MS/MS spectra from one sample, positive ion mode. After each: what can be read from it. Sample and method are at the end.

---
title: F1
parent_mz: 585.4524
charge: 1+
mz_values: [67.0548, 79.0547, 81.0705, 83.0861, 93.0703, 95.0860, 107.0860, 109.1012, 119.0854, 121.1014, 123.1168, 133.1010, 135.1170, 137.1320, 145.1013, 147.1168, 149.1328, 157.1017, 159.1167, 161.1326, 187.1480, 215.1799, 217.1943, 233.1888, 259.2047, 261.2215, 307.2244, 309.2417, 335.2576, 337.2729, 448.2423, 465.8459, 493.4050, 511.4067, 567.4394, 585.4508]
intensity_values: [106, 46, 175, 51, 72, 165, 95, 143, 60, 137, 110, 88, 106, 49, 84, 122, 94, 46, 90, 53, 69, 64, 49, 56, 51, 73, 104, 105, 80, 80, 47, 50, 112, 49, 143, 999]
assignment: ["C5H7+", "C6H7+", "C6H9+", "C6H11+", "C7H9+", "C7H11+", "C8H11+", "C8H13+", "C9H11+", "C9H13+", "C9H15+", "C10H13+", "C10H15+", "C10H17+", "C11H13+", "C11H15+", "C11H17+", "C12H13+", "C12H15+", "C12H17+", "C14H19+", "C16H23+", "C16H25+", null, "C18H27O+", "C18H29O+", null, "C19H33O3+", "C21H35O3+", "C21H37O3+", null, null, "C34H53O2+ (loss of C3H8O3)", null, "C37H59O4+ (loss of H2O)", "C37H61O5+ precursor"]
ID: Ion formula probably C37H61O5+. Eluted at 5.8 min.

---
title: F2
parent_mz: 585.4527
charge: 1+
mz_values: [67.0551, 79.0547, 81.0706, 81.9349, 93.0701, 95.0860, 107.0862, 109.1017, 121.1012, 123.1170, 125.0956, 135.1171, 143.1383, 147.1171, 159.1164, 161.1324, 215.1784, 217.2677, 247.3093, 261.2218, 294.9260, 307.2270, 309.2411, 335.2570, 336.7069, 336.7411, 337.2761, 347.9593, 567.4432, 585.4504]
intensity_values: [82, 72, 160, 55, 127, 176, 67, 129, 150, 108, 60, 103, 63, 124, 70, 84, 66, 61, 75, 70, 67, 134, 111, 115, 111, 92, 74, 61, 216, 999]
assignment: ["C5H7+", "C6H7+", "C6H9+", null, "C7H9+", "C7H11+", "C8H11+", "C8H13+", "C9H13+", "C9H15+", "C8H13O+", "C10H15+", null, "C11H15+", "C12H15+", "C12H17+", null, null, null, "C18H29O+", null, "C19H31O3+", "C19H33O3+", "C21H35O3+", null, null, null, null, "C37H59O4+ (loss of H2O)", "C37H61O5+ precursor"]
ID: Ion formula probably C37H61O5+. Eluted at 5.6 min.

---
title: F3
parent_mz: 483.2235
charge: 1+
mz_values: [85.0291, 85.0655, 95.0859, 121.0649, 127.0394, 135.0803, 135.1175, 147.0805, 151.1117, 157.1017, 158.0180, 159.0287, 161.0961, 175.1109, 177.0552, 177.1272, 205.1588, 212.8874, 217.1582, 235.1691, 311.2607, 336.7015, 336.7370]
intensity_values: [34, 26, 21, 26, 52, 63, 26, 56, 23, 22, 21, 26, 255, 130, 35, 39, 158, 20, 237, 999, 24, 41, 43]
assignment: [null, null, null, null, "C6H7O3+", "C9H11O+", null, "C10H11O+", null, null, null, null, "C11H13O+", "C12H15O+", null, null, "C14H21O+", null, "C15H21O+", "C15H23O2+", null, null, null]
ID: Ion formula probably C22H36NaO10+. This scan alone may not settle the call. Eluted at 5.5 min.

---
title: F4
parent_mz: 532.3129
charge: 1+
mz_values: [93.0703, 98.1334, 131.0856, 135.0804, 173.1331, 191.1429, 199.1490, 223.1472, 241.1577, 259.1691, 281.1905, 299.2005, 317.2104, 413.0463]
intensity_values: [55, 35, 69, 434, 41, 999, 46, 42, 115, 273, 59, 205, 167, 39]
assignment: ["C7H9+", null, "C10H11+", "C9H11O+", "C13H17+", "C13H19O+", "C15H19+", "C17H19+", "C17H21O+", "C17H23O2+", "C20H25O+", null, null, null]
ID: Tentatively CC1(CCOC2OC(CO)C(O)C(O)C2O)CCC23OC2(C1)C(O)CC1C(C)(C(=O)O)CCCC13C or a related isomer (C26H42O10, [M+NH4]+). This scan alone may not settle the call. Eluted at 5.5 min.
Structure candidates for C26H42O10 [M+NH4]+, most likely first: CC1(CCOC2OC(CO)C(O)C(O)C2O)CCC23OC2(C1)C(O)CC1C(C)(C(=O)O)CCCC13C: 16% | CC1(CCOC2OC(CO)C(O)C(O)C2O)CCC2(O)C(CC(=O)C3C(C)(C(=O)O)CCCC32C)C1: 5% | CC12CCC3C(CC(O)C4C(C)(C(=O)O)CCCC34C)(C1)OC2COC1OC(CO)C(O)C(O)C1O: 5% | other: 74%

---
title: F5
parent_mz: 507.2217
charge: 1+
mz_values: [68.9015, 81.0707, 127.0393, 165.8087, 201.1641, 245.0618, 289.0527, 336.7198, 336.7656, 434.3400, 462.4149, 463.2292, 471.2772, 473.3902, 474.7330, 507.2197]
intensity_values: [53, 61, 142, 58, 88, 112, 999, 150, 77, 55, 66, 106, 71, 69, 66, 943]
assignment: [null, "C6H9+", "C6H7O3+", null, "C15H21+", null, "C9H14NaO9+", null, null, null, null, "C23H36NaO8+ (loss of CO2)", null, null, null, "C24H36NaO10+ precursor"]
ID: Ion formula probably C24H36NaO10+. Eluted at 5.9 min.

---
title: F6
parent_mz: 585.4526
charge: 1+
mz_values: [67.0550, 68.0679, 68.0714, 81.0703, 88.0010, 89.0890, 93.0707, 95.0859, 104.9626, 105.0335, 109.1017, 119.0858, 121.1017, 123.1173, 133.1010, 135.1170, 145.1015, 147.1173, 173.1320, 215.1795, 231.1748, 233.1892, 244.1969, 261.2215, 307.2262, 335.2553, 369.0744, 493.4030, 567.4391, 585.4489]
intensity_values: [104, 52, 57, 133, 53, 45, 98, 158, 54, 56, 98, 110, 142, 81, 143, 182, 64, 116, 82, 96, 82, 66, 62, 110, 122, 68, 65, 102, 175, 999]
assignment: ["C5H7+", null, null, "C6H9+", null, null, "C7H9+", "C7H11+", null, "C7H5O+", "C8H13+", "C9H11+", "C9H13+", "C9H15+", "C10H13+", "C10H15+", "C11H13+", "C11H15+", "C13H17+", "C16H23+", "C16H23O+", "C16H25O+", null, "C18H29O+", "C19H31O3+", null, null, "C34H53O2+ (loss of C3H8O3)", "C37H59O4+ (loss of H2O)", "C37H61O5+ precursor"]
ID: Ion formula probably C37H61O5+. Eluted at 5.7 min.

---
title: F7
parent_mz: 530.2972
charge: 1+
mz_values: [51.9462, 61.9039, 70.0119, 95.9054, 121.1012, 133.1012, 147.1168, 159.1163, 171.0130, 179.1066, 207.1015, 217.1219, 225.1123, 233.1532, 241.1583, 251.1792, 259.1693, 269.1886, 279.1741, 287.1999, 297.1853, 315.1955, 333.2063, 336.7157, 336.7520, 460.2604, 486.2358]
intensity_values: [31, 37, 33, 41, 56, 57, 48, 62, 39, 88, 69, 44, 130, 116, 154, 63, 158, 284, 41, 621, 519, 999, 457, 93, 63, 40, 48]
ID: Likely formula C26H40O10 ([M+NH4]+, ion C26H44NO10+). Eluted at 5.8 min.

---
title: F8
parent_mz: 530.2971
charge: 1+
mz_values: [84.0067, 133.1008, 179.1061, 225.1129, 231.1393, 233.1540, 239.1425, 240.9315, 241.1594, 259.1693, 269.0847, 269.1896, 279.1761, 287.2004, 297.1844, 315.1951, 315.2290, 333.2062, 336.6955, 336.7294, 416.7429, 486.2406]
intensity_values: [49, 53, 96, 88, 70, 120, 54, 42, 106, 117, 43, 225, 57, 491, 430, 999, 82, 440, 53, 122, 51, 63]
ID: Likely formula C26H40O10 ([M+NH4]+, ion C26H44NO10+). Much of the strong signal is not assigned to this ion. Eluted at 5.8 min.

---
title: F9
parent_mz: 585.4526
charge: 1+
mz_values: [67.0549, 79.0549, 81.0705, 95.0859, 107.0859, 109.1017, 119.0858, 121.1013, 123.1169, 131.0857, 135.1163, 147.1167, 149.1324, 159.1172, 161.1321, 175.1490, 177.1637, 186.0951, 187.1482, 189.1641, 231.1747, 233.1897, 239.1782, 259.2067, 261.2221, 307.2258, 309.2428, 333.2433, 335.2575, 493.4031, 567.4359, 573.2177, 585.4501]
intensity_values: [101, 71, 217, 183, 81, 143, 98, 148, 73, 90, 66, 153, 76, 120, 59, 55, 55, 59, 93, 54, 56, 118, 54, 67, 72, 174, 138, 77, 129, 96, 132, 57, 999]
assignment: ["C5H7+", "C6H7+", "C6H9+", "C7H11+", "C8H11+", "C8H13+", "C9H11+", "C9H13+", "C9H15+", "C10H11+", "C10H15+", "C11H15+", "C11H17+", "C12H15+", "C12H17+", "C13H19+", "C13H21+", null, "C14H19+", "C14H21+", "C16H23O+", "C16H25O+", null, "C18H27O+", "C18H29O+", "C19H31O3+", "C19H33O3+", "C21H33O3+", "C21H35O3+", "C34H53O2+ (loss of C3H8O3)", null, null, "C37H61O5+ precursor"]
ID: Ion formula probably C37H61O5+. Eluted at 5.7 min.

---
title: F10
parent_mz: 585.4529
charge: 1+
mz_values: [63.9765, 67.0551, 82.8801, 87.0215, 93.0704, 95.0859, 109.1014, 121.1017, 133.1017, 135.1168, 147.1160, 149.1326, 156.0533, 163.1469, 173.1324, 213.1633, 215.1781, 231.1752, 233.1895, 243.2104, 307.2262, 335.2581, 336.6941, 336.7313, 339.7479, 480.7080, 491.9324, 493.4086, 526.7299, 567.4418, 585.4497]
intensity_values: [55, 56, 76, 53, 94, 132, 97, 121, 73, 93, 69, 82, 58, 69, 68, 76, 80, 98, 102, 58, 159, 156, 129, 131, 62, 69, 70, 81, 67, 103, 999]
assignment: [null, "C5H7+", null, null, "C7H9+", "C7H11+", "C8H13+", "C9H13+", "C10H13+", "C10H15+", "C11H15+", "C11H17+", null, null, "C13H17+", "C16H21+", null, "C16H23O+", "C16H25O+", "C18H27+", "C19H31O3+", "C21H35O3+", null, null, null, null, null, null, null, "C37H59O4+ (loss of H2O)", "C37H61O5+ precursor"]
ID: Ion formula probably C37H61O5+. Eluted at 5.7 min.

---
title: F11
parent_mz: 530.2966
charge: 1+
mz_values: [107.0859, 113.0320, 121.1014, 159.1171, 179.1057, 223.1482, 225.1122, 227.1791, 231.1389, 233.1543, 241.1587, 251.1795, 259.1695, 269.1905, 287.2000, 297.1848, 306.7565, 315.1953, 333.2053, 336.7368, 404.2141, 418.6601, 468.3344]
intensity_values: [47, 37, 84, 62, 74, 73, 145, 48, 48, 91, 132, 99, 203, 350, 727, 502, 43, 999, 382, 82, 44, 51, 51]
assignment: ["C8H11+", null, "C9H13+", "C12H15+", null, "C17H19+", "C12H17O4+", "C17H23+", "C15H19O2+", "C15H21O2+", "C17H21O+", "C19H23+", "C17H23O2+", "C19H25O+", "C19H27O2+", null, null, null, "C20H29O4+ (loss of C6H15NO6)", null, null, null, null]
ID: Likely formula C26H40O10 ([M+NH4]+, ion C26H44NO10+). Class: Prenol lipids. Eluted at 5.9 min.

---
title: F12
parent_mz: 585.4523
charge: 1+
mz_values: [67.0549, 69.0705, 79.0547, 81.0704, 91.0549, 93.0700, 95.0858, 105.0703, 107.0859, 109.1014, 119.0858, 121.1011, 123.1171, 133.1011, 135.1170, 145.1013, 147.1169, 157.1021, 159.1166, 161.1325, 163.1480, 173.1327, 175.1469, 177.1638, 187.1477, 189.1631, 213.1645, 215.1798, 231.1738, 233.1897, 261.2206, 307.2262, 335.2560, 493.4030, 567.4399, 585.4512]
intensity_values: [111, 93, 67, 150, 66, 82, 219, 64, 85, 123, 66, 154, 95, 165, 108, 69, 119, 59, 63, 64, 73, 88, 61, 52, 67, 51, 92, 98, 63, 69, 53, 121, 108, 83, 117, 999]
assignment: ["C5H7+", "C5H9+", "C6H7+", "C6H9+", "C7H7+", "C7H9+", "C7H11+", "C8H9+", "C8H11+", "C8H13+", "C9H11+", "C9H13+", "C9H15+", "C10H13+", "C10H15+", "C11H13+", "C11H15+", "C12H13+", "C12H15+", "C12H17+", "C12H19+", "C13H17+", null, "C13H21+", "C14H19+", "C14H21+", "C16H21+", "C16H23+", "C16H23O+", "C16H25O+", "C18H29O+", "C19H31O3+", null, "C34H53O2+ (loss of C3H8O3)", "C37H59O4+ (loss of H2O)", "C37H61O5+ precursor"]
ID: Ion formula probably C37H61O5+. Eluted at 5.8 min.

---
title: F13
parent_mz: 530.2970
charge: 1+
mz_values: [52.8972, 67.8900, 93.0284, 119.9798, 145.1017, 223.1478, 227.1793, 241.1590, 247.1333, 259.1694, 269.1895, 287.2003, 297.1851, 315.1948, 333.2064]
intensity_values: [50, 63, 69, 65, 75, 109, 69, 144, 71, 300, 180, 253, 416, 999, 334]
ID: Likely formula C26H40O10 ([M+NH4]+, ion C26H44NO10+). Much of the strong signal is not assigned to this ion. Eluted at 5.5 min.

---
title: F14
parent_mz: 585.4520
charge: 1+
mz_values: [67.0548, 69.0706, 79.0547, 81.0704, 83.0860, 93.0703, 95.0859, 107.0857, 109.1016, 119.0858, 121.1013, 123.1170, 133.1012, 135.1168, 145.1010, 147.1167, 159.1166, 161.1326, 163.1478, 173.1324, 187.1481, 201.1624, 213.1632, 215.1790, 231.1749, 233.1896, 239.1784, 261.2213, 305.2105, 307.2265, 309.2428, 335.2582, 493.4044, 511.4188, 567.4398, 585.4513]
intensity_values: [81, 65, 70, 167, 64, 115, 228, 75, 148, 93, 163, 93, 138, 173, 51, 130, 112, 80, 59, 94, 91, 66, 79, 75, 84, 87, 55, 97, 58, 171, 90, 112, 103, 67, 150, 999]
assignment: ["C5H7+", "C5H9+", "C6H7+", "C6H9+", "C6H11+", "C7H9+", "C7H11+", "C8H11+", "C8H13+", "C9H11+", "C9H13+", "C9H15+", "C10H13+", "C10H15+", "C11H13+", "C11H15+", "C12H15+", "C12H17+", "C12H19+", "C13H17+", "C14H19+", null, "C16H21+", "C16H23+", "C16H23O+", "C16H25O+", "C18H23+", "C18H29O+", "C19H29O3+", "C19H31O3+", "C19H33O3+", "C21H35O3+", "C34H53O2+ (loss of C3H8O3)", null, "C37H59O4+ (loss of H2O)", "C37H61O5+ precursor"]
ID: Ion formula probably C37H61O5+. Eluted at 5.9 min.

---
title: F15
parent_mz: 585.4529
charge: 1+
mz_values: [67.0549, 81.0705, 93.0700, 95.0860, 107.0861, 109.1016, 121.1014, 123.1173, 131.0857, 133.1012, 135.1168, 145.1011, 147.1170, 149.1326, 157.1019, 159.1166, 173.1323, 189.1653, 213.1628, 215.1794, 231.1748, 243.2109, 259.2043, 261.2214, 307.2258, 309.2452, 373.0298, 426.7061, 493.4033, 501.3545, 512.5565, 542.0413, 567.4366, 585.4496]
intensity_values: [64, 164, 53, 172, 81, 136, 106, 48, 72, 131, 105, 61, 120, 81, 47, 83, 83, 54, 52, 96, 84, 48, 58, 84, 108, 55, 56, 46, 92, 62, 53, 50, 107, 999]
assignment: ["C5H7+", "C6H9+", "C7H9+", "C7H11+", "C8H11+", "C8H13+", "C9H13+", "C9H15+", "C10H11+", "C10H13+", "C10H15+", "C11H13+", "C11H15+", "C11H17+", "C12H13+", "C12H15+", "C13H17+", null, "C16H21+", "C16H23+", "C16H23O+", "C18H27+", null, "C18H29O+", "C19H31O3+", null, null, null, "C34H53O2+ (loss of C3H8O3)", null, null, null, null, "C37H61O5+ precursor"]
ID: Ion formula probably C37H61O5+. Eluted at 5.7 min.

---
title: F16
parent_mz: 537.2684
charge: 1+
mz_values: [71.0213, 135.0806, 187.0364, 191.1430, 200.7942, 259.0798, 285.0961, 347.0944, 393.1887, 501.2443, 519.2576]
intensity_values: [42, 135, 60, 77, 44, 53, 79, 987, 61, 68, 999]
assignment: [null, "C9H11O+", "C9H8NaO3+", "C13H19O+", null, "C9H16NaO7+", null, "C12H20NaO10+ (loss of C14H22)", "C19H30NaO7+ (loss of C7H12O3)", null, "C26H40NaO9+ (loss of H2O)"]
ID: Ion formula probably C26H42NaO10+. Eluted at 5.5 min.
Structure candidates for C26H42O10 [M+Na]+, most likely first: Albopilosin j, CC1C(=O)C23C(O)CC4C(C)(COC5OC(CO)C(O)C(O)C5O)CCCC4(C)C2CC(O)C1C3O: 12% | other: 88%

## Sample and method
Sample origin: Cochliostema odoratissimum
Acquired on: Orbitrap Fusion
Study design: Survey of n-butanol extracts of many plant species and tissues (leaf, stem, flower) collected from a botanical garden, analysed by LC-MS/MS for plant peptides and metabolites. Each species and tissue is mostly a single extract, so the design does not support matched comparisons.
Material: leaf
Setting: botanical garden, adult live plants
Study: UM Matthaei botanical garden & Herbarium
